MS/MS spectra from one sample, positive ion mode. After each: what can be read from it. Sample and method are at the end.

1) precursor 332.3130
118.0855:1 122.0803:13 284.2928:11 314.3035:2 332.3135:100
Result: Ion formula probably C19H42NO3+. Confidence 0.62. It comes off at 1177 s.
Annotated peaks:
- 332.3135: C19H42NO3+ precursor
- 314.3035: C19H40NO2+ loss of H2O
- 284.2928: C18H38NO+ loss of CH4O2
- 122.0803: C4H12NO3+
- 118.0855: C5H12NO2+

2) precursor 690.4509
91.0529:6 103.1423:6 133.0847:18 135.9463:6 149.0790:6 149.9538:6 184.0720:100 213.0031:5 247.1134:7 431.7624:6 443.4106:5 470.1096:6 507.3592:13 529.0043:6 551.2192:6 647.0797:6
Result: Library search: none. No confident formula. Fragments with one fitting formula: 133.0847 C6H13O3+, 91.0529 C7H7+. It comes off at 1181 s.

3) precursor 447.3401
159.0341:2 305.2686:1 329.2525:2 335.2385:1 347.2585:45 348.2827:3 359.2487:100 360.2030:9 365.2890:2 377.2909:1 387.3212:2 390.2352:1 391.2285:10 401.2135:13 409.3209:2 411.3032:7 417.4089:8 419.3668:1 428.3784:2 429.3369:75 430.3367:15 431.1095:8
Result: Ion formula probably C26H48NaO4+. A better scan would help confirm this. It comes off at 1186 s.

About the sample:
Source: Homo sapiens
MS platform: LTQ Orbitrap Velos
Preparation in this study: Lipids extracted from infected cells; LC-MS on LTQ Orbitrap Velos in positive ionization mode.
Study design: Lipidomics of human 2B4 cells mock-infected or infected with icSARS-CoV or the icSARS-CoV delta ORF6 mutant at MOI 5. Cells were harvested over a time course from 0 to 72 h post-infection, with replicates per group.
Treatment: icSARS-CoV infection
Time: 60 h post-infection
Material: cells
Method: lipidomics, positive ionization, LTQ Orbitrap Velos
Strain: 2B4
Dose: MOI 5
Study: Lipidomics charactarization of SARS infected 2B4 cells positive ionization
Tags: proteomics
